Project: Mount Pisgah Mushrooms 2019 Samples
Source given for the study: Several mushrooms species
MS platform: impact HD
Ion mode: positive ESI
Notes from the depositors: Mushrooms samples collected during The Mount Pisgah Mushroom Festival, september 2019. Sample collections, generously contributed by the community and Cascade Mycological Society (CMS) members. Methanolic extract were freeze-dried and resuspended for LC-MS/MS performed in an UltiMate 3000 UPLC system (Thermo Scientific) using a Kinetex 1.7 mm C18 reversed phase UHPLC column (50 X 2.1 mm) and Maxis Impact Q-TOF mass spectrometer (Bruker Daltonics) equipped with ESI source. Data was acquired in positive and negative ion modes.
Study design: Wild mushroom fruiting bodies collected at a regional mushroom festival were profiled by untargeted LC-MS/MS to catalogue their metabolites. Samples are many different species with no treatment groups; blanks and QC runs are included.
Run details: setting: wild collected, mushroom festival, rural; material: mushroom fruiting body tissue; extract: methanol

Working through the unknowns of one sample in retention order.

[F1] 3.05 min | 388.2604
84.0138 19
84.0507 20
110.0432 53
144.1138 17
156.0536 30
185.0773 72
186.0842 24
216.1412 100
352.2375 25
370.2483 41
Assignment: Losses from the precursor: H2O to 370.2483, 2 H2O to 352.2375.

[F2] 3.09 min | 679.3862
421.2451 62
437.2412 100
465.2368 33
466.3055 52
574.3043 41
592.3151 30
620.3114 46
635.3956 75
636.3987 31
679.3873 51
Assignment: Losses from the precursor: CO2 to 635.3956, C3H9N to 620.3114.

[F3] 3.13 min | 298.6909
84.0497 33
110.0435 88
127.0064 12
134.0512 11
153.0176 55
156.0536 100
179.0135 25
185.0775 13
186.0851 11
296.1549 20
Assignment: No confident match or formula.

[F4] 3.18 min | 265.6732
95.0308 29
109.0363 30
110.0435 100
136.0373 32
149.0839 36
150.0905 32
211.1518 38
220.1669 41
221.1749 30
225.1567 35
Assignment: Unassigned.

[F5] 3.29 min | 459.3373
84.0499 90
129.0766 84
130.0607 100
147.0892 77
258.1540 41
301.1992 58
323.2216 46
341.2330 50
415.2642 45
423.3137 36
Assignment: Losses from the precursor: 2 H2O to 423.3137.

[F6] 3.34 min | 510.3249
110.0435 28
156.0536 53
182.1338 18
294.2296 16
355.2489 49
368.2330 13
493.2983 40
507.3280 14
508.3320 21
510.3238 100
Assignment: Losses from the precursor: NH3 to 493.2983.

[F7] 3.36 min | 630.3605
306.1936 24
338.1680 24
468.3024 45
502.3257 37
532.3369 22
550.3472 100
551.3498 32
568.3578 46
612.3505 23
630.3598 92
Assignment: Losses from the precursor: H2O to 612.3505.

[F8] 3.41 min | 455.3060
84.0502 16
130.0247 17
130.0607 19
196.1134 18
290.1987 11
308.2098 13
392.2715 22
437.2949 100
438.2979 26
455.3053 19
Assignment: Losses from the precursor: H2O to 437.2949.

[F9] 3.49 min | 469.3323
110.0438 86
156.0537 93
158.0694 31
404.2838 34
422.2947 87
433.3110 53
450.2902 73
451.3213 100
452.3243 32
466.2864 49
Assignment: Tentative composition C30H45O4+.

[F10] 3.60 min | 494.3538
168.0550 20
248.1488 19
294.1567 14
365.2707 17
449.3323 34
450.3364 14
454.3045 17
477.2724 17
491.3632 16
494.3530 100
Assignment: Losses from the precursor: CH3NO to 449.3323. Small ions: 168.0550 C10H6N3+.

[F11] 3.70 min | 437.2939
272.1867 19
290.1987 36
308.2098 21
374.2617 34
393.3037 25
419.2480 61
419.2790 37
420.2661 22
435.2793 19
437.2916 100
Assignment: Losses from the precursor: NH3 to 420.2661, CO2 to 393.3037.

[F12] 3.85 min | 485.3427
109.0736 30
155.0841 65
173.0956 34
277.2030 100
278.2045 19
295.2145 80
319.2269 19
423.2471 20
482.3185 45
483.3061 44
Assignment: Unknown.

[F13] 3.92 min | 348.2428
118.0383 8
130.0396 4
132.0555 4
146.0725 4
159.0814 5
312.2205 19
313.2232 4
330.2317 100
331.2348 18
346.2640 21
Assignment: Losses from the precursor: H2O to 330.2317, 2 H2O to 312.2205.

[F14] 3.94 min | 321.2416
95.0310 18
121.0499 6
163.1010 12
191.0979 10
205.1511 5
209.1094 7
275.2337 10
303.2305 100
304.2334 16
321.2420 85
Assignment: Ranked ion formulas (unconfirmed): C20H33O3+ (score 0.57, explains 19%). Losses from the precursor: H2O to 303.2305.

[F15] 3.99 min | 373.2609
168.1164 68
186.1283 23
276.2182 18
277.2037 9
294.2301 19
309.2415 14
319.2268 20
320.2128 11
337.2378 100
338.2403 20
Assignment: Losses from the precursor: 2 H2O to 337.2378.

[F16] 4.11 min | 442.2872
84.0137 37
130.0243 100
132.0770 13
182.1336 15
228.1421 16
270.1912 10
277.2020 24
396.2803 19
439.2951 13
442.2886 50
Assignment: Losses from the precursor: CH2O2 to 396.2803.

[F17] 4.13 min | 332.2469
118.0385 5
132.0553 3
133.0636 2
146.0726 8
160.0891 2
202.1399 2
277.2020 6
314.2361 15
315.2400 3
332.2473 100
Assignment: Losses from the precursor: H2O to 314.2361. Small ions: 132.0553 C7H6N3+.

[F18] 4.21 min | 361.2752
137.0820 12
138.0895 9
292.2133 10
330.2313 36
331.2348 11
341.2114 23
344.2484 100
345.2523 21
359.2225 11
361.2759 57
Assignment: Losses from the precursor: NH3 to 344.2484, CH5N to 330.2313.

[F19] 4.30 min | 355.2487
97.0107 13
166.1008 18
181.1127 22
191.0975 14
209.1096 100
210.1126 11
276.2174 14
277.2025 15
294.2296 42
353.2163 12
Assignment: No confident match or formula.

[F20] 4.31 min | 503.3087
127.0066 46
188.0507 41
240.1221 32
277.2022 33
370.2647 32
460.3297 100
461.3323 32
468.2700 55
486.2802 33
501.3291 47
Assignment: Losses from the precursor: NH3 to 486.2802, H2O + NH3 to 468.2700.

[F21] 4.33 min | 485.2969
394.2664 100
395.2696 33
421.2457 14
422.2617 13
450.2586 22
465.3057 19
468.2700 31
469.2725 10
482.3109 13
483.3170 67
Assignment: Losses from the precursor: NH3 to 468.2700, H2O + NH3 to 450.2586.

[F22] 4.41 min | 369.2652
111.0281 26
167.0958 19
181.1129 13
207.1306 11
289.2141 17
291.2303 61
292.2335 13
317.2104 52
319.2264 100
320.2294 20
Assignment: Ranked ion formulas (unconfirmed): C21H37O5+ (score 0.54, explains 40%). Top candidate: [M+H]+ of C21H36O5. Assuming C21H37O5+: fragments: 319.2264 C20H31O3+, 317.2104 C20H29O3+, 291.2303 C19H31O2+, 111.0281 C2H7O5+.

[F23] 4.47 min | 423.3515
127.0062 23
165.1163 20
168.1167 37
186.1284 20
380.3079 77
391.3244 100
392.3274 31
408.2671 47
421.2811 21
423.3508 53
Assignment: Losses from the precursor: CH4O to 391.3244.

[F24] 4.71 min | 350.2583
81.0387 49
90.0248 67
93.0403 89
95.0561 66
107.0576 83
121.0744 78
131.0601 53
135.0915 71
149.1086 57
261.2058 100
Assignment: Small ions: 135.0915 C8H11N2+, 131.0601 C8H7N2+.

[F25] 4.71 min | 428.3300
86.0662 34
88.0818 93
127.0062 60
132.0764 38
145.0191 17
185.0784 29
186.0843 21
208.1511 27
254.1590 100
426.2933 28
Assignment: Unassigned.

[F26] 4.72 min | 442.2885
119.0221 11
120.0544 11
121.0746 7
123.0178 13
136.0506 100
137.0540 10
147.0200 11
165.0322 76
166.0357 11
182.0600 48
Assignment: No annotation.

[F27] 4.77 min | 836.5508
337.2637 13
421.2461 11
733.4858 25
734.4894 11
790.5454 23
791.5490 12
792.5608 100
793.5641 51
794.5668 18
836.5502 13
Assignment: Losses from the precursor: CO2 to 792.5608, CH2O2 to 790.5454.

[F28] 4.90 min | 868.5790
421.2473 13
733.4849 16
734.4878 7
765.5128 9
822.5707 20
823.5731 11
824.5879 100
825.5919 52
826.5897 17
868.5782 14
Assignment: Losses from the precursor: CO2 to 824.5879, CH2O2 to 822.5707.

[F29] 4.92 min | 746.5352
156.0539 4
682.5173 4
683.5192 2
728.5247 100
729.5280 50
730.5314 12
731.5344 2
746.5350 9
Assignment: Ranked ion formulas (unconfirmed): C40H77NO9P+ (score 0.85, explains 82%). Top candidate: [M+H]+ of C40H76NO9P. Assuming C40H77NO9P+: assigned ions: 728.5247 C40H75NO8P+, 682.5173 C39H73NO6P+. Losses from the precursor: H2O to 728.5247.

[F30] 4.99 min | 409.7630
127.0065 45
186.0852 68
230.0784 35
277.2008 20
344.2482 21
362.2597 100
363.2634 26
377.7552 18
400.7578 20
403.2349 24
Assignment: No annotation.

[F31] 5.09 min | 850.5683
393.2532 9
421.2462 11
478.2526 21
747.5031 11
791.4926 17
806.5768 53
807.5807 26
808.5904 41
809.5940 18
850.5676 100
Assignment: Losses from the precursor: CO2 to 806.5768, C3H9N to 791.4926.

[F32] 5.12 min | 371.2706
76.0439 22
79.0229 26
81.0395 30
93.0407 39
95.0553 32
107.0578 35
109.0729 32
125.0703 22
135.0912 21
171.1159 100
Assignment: Small ions: 171.1159 C13H15+, 135.0912 C8H11N2+.

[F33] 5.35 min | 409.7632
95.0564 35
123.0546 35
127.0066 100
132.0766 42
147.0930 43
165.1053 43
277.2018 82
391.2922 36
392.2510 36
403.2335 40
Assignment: Not annotated.

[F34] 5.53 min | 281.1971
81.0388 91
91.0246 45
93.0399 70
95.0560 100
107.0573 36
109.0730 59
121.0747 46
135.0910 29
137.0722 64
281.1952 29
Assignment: Small ions: 135.0910 C8H11N2+.
